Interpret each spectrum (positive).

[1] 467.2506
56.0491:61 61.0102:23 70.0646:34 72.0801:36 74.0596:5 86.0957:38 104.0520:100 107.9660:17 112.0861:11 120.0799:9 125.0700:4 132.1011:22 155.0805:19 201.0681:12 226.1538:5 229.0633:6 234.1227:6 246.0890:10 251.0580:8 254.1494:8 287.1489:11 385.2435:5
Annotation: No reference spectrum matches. Formula: undetermined. By mass alone: 155.0805 C7H11N2O2+, 132.1011 C6H14NO2+, 120.0799 C8H10N+, 112.0861 C5H10N3+, 86.0957 C5H12N+, 72.0801 C4H10N+, 70.0646 C4H8N+, 56.0491 C3H6N+. Commonly read as 86.0957 (leucine or isoleucine immonium), 70.0646 (proline immonium), though other structures fit. It comes off at 11.7 min.

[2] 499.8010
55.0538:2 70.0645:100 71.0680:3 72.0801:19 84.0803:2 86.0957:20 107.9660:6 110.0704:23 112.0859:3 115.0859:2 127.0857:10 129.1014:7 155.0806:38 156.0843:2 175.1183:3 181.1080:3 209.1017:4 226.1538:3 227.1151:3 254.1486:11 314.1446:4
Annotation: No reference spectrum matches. Formula: undetermined. By mass alone: 155.0806 C7H11N2O2+, 129.1014 C6H13N2O+, 127.0857 C6H11N2O+, 110.0704 C5H8N3+, 86.0957 C5H12N+, 72.0801 C4H10N+, 70.0645 C4H8N+. Commonly read as 110.0704 (histidine immonium), 86.0957 (leucine or isoleucine immonium), 70.0645 (proline immonium), though other structures fit. It comes off at 12.0 min.

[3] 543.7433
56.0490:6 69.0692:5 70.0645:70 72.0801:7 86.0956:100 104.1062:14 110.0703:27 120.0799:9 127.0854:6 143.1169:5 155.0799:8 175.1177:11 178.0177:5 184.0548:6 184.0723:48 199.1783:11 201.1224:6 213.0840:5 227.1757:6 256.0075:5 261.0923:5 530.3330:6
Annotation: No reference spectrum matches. Formula: undetermined. By mass alone: 155.0799 C7H11N2O2+, 127.0854 C6H11N2O+, 120.0799 C8H10N+, 110.0703 C5H8N3+, 104.1062 C5H14NO+, 86.0956 C5H12N+, 72.0801 C4H10N+, 70.0645 C4H8N+, 56.0490 C3H6N+. Commonly read as 110.0703 (histidine immonium), 70.0645 (proline immonium), though other structures fit. It comes off at 12.2 min.

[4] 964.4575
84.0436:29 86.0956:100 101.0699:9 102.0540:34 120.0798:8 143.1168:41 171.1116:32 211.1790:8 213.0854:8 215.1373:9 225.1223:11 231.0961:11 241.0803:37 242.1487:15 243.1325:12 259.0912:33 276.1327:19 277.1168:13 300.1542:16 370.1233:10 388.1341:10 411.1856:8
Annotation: C43H66N9O16+; most likely C43H65N9O16 as [M+H]+. No structure assigned. It comes off at 12.2 min.
Peak assignments: 84.0436 C4H6NO+; 86.0956 C5H12N+; 101.0699 C4H9N2O+; 102.0540 C4H8NO2+; 120.0798 C8H10N+; 143.1168 C7H15N2O+; 171.1116 C8H15N2O2+; 211.1790 C12H23N2O+; 213.0854 C9H13N2O4+; 215.1373 C10H19N2O3+; 225.1223 C11H17N2O3+; 231.0961 C9H15N2O5+; 241.0803 C10H13N2O5+; 242.1487 C11H20N3O3+; 276.1327 C14H18N3O3+; 300.1542 C14H18N7O+; 370.1233 C16H16N7O4+; 388.1341 C16H18N7O5+

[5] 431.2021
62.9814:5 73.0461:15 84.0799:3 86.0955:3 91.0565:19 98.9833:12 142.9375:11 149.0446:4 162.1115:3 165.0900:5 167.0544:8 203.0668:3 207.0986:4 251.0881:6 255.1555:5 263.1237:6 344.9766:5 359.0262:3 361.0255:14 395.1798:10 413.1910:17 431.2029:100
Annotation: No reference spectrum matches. Formula: undetermined. Precursor loses H2O to 413.1910, 2 H2O to 395.1798. By mass alone: 165.0900 C10H13O2+, 162.1115 C7H16NO3+, 149.0446 C6H5N4O+, 86.0955 C5H12N+, 84.0799 C5H10N+. Commonly read as 86.0955 (leucine or isoleucine immonium), 84.0799 (lysine or pipecolate immonium), though other structures fit. It comes off at 12.3 min.

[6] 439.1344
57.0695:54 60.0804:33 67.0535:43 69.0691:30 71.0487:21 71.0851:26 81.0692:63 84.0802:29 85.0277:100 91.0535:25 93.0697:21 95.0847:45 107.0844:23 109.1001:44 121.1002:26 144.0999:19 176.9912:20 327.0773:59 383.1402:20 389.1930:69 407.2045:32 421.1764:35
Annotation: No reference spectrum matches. Formula: undetermined. By mass alone: 121.1002 C9H13+, 109.1001 C8H13+, 107.0844 C8H11+, 95.0847 C7H11+, 91.0535 C7H7+, 85.0277 C4H5O2+, 84.0802 C5H10N+, 81.0692 C6H9+, 71.0851 C5H11+, 71.0487 C4H7O+, 69.0691 C5H9+, 67.0535 C5H7+, 60.0804 C3H10N+, 57.0695 C4H9+. Commonly read as 91.0535 (benzyl or tropylium), 85.0277 (the acylcarnitine marker), 84.0802 (lysine or pipecolate immonium), though other structures fit. It comes off at 12.4 min.

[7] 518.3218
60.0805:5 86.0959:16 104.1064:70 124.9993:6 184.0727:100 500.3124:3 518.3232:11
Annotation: Tentative composition C24H50NNaO7P+. Another ion of the same compound would help confirm this. It comes off at 12.6 min.
Peak assignments: 60.0805 C3H10N+; 86.0959 C5H12N+; 104.1064 C5H14NO+; 518.3232 C24H50NNaO7P+ precursor

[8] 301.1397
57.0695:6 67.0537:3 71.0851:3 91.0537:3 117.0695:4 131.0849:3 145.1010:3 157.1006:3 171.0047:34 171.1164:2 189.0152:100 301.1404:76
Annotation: Likely MEHP, CCCCC(CC)COC(=O)c1ccccc1C(=O)O or a close isomer (C16H22O4, [M+Na]+). Likely class: Benzene and substituted derivatives. It comes off at 12.7 min.
Possible structures for C16H22O4 [M+Na]+ (probability): MEHP, CCCCC(CC)COC(=O)c1ccccc1C(=O)O: 0.43; Octyl hydrogen phthalate, CCCCCCCCOC(=O)c1ccccc1C(=O)O: 0.03; Dibutyl phthalate, CCCCOC(=O)c1ccccc1C(=O)OCCCC: 0.03; none of these: 0.51
Peak assignments: 57.0695 C4H9+; 189.0152 C8H6NaO4+ loss of C8H16; 301.1404 C16H22NaO4+ precursor

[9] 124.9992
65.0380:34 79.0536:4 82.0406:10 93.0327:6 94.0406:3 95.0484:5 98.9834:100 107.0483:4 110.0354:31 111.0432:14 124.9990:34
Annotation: Tentative composition C2H6O4P+. It comes off at 12.8 min.
Peak assignments: 98.9834 H4O4P+ loss of C2H2; 124.9990 C2H6O4P+ precursor

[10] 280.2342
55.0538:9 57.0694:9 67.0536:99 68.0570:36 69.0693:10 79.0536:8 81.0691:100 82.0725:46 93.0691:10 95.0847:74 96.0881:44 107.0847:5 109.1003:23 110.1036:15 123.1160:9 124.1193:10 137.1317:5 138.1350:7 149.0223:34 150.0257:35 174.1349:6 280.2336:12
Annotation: Composition C18H31O2+; not identified further. Likely class: Fatty Acyls. What was isolated is the M+1 isotope of that ion. It comes off at 12.8 min.

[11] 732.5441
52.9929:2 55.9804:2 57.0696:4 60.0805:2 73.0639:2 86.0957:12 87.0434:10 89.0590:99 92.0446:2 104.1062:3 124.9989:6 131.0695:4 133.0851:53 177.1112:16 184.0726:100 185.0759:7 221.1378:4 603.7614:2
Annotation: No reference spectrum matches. Formula: undetermined. By mass alone: 133.0851 C6H13O3+, 89.0590 C4H9O2+, 87.0434 C4H7O2+, 86.0957 C5H12N+. Commonly read as 133.0851 (polyethylene glycol unit), 89.0590 (polyethylene glycol unit), though other structures fit. It comes off at 13.1 min.

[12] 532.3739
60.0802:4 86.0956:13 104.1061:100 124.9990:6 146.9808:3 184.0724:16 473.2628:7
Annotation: Tentatively the lipid LPC O-20:3 (C28H54NO6P, [M+H]+). It comes off at 13.5 min.
Peak assignments: 60.0802 C3H10N+; 86.0956 C5H12N+; 104.1061 C5H14NO+; 124.9990 C2H6O4P+; 184.0724 C5H15NO4P+

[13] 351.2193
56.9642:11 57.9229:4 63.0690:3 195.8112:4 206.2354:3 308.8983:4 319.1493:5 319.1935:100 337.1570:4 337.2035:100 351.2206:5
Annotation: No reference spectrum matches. Ranked ion formulas (unconfirmed): C18H31N4OS+, score 0.08. It comes off at 13.9 min.

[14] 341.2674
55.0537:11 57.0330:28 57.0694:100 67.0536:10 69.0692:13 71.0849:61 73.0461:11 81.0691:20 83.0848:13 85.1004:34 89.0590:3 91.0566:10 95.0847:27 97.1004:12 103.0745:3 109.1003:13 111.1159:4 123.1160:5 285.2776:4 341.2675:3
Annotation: Tentative composition C20H37O4+. The call may need more than this one scan. It comes off at 14.7 min.
Peak assignments: 55.0537 C4H7+; 57.0330 C3H5O+; 57.0694 C4H9+; 67.0536 C5H7+; 69.0692 C5H9+; 71.0849 C5H11+; 81.0691 C6H9+; 83.0848 C6H11+; 85.1004 C6H13+; 95.0847 C7H11+; 97.1004 C7H13+; 109.1003 C8H13+; 123.1160 C9H15+; 285.2776 C18H37O2+ loss of C2O2; 341.2675 C20H37O4+ precursor

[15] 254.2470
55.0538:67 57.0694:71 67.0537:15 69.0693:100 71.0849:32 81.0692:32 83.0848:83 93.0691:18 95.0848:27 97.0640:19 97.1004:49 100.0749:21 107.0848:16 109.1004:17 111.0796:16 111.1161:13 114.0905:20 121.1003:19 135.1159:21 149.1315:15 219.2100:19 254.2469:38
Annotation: Tentatively the lipid FA 16:1 amide (C16H31NO, [M+H]+). It comes off at 14.8 min.
Peak assignments: 55.0538 C4H7+ loss of C12H25NO; 57.0694 C4H9+ loss of C12H23NO; 67.0537 C5H7+ loss of C11H25NO; 69.0693 C5H9+ loss of C11H23NO; 71.0849 C5H11+ loss of C11H21NO; 81.0692 C6H9+ loss of C10H23NO; 83.0848 C6H11+ loss of C10H21NO; 93.0691 C7H9+ loss of C9H23NO; 95.0848 C7H11+ loss of C9H21NO; 97.0640 C6H9O+ loss of C10H23N; 97.1004 C7H13+ loss of C9H19NO; 100.0749 C5H10NO+ loss of C11H22; 107.0848 C8H11+ loss of C8H21NO; 109.1004 C8H13+ loss of C8H19NO; 111.0796 C7H11O+ loss of C9H21N; 111.1161 C8H15+ loss of C8H17NO; 114.0905 C6H12NO+ loss of C10H20; 121.1003 C9H13+ loss of C7H19NO; 135.1159 C10H15+ loss of C6H17NO; 219.2100 C16H27+ loss of H2O + NH3; 254.2469 C16H32NO+ precursor

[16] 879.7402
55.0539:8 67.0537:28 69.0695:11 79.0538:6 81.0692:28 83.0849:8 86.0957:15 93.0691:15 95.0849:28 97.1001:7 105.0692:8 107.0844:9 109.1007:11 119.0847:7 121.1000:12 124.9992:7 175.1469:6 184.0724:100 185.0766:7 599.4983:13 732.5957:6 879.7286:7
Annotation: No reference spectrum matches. Formula: undetermined. By mass alone: 121.1000 C9H13+, 119.0847 C9H11+, 109.1007 C8H13+, 107.0844 C8H11+, 105.0692 C8H9+, 97.1001 C7H13+, 95.0849 C7H11+, 93.0691 C7H9+, 86.0957 C5H12N+, 83.0849 C6H11+, 81.0692 C6H9+, 79.0538 C6H7+, 69.0695 C5H9+, 67.0537 C5H7+, 55.0539 C4H7+. It comes off at 15.0 min.

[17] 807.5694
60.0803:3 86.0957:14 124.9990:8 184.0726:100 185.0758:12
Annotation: Probably PC 38:5;O, C46H82NO9P, as [M+H-H2O]+. What was isolated is the M+1 isotope of that ion. It comes off at 15.1 min.

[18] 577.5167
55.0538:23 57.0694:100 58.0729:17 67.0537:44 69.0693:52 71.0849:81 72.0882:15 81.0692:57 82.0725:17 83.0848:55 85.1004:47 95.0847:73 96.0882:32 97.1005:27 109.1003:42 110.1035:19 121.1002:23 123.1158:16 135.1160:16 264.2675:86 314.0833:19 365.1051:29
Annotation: C37H69O4+; most likely C37H70O5 as [M+H-H2O]+. No structure assigned. Likely class: Glycerolipids. It comes off at 15.5 min.
Peak assignments: 55.0538 C4H7+; 57.0694 C4H9+; 67.0537 C5H7+; 69.0693 C5H9+; 71.0849 C5H11+; 81.0692 C6H9+; 83.0848 C6H11+; 85.1004 C6H13+; 95.0847 C7H11+; 97.1005 C7H13+; 109.1003 C8H13+; 121.1002 C9H13+; 123.1158 C9H15+; 135.1160 C10H15+

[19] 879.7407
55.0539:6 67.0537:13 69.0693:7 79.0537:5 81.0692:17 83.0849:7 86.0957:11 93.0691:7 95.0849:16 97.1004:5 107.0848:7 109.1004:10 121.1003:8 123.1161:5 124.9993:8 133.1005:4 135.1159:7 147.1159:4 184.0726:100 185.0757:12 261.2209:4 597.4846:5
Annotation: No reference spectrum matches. Formula: undetermined. By mass alone: 135.1159 C10H15+, 121.1003 C9H13+, 109.1004 C8H13+, 107.0848 C8H11+, 97.1004 C7H13+, 95.0849 C7H11+, 93.0691 C7H9+, 86.0957 C5H12N+, 83.0849 C6H11+, 81.0692 C6H9+, 79.0537 C6H7+, 69.0693 C5H9+, 67.0537 C5H7+, 55.0539 C4H7+. It comes off at 16.0 min.

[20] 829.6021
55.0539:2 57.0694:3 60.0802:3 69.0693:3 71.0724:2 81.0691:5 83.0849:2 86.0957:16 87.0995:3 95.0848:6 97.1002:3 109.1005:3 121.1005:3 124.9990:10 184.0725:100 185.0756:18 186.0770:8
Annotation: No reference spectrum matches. Formula: undetermined. By mass alone: 95.0848 C7H11+, 86.0957 C5H12N+. It comes off at 16.1 min.

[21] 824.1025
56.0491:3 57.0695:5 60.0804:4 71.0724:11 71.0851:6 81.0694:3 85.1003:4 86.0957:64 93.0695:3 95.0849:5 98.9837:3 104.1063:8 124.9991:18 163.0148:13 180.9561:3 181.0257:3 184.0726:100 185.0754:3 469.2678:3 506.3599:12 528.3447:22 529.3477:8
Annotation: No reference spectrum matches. Formula: undetermined. By mass alone: 104.1063 C5H14NO+, 86.0957 C5H12N+, 71.0851 C5H11+, 57.0695 C4H9+. It comes off at 16.2 min.

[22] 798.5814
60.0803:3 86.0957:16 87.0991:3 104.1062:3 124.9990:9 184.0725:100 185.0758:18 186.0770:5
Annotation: Tentative composition C45H83NO8P+. It comes off at 16.2 min.

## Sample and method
Organism: Homo sapiens
Instrument: Orbitrap Fusion Lumos
Extract: cold ethanol protein precipitation
Group: suite 3 material B
Method: C18 HSS T3, positive mode
Material: plasma (NIST RM 8231 suite)
Dataset: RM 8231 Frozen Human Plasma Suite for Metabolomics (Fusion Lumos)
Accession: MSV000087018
